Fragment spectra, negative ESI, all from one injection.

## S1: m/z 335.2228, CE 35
	57.0343(4756) = C3H5O-
	59.0136(10000) = C2H3O2-
	69.0344(3528) = C4H5O-
	78.9589(2015)
	80.9744(9580)
	82.9787(1371)
	83.0502(2043) = C5H7O-
	113.0969(5928) = C7H13O-
	115.0554(1500) = C9H7-
	119.0865(1327) = C9H11-
	120.0938(1215) = C9H12-•
	129.0920(1530) = C7H13O2-
	135.1180(1232) = C10H15-
	139.1127(3291) = C9H15O-
	171.1180(1393) = C13H15-
	173.1332(3928) = C13H17-
	193.1231(8589) = C12H17O2-
	207.1393(2408) = C13H19O2-
	235.1335(1920) = C14H19O3-
	255.2115(1975) = C19H27-
	273.2225(1920) = C19H29O-
	314.8742(1509)
	317.2115(3396) = C20H29O3-
	335.2230(5381) = C20H31O4- precursor
-> A weak lead: FA 20:4;O2, C20H32O4, [M-H]-. Confidence 0.58. Eluted at 607 s.

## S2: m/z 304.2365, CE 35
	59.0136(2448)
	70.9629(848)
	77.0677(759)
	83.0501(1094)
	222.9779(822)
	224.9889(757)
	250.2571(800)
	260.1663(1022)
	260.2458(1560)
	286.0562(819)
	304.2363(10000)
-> Composition C20H31O2-; not identified further. What was isolated is the M+1 isotope of that ion. Eluted at 609 s.

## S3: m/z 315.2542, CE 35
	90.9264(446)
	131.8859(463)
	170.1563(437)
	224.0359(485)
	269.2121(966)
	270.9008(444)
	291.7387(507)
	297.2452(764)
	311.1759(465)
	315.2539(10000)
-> Composition C18H35O4-; not identified further. Eluted at 609 s.

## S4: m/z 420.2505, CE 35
	284.2676(435)
	374.2446(10000) = C21H32N3O3-
	375.2477(252)
	391.2853(714)
-> Best ion formula, uncertain: C22H34N3O5-. Confidence 0.56. Eluted at 610 s.

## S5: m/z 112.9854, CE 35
	68.9954(10000) = CF3-
	84.9905(372)
-> [M-H]- of C2HF3O2; best candidate, uncertain: Trifluoroacetic acid, O=C(O)C(F)(F)F. Confidence 0.54. Eluted at 610 s.
Candidates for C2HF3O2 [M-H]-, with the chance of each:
- Trifluoroacetic acid, O=C(O)C(F)(F)F, p=54%
- other, p=46%

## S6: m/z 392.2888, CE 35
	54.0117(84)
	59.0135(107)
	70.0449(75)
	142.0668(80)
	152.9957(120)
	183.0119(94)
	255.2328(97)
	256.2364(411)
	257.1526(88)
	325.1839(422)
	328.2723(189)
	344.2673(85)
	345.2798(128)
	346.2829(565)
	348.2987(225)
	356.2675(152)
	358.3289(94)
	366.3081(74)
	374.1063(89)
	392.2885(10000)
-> Composition C24H39O4-; not identified further. What was isolated is the M+1 isotope of that ion. Eluted at 610 s.

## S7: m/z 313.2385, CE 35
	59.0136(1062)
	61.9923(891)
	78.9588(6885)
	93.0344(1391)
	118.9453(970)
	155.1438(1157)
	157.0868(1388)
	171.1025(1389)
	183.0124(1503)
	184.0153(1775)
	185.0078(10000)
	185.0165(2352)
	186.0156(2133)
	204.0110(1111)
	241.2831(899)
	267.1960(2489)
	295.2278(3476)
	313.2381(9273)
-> Best ion formula, uncertain: C18H33O4-. The spectrum may be mixed. Eluted at 611 s.

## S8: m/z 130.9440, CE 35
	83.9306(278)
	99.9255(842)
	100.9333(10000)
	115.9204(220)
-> Likely inorganic or metal-containing ion. Confidence 0.80. Eluted at 612 s.

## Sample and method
Organism or sample type: Homo sapiens
Instrument: Thermo Fusion Tribrid Orbitrap
Treatment: after FMT-AID
Clinical group: ulcerative colitis
Material: colon biopsy
Run details: factor: Post-FMT; chromatography: Reversed phase; ACQUITY UPLC CSH C18 (100 x 1 mm, 1.7 um); sample source: Biopsy
Title: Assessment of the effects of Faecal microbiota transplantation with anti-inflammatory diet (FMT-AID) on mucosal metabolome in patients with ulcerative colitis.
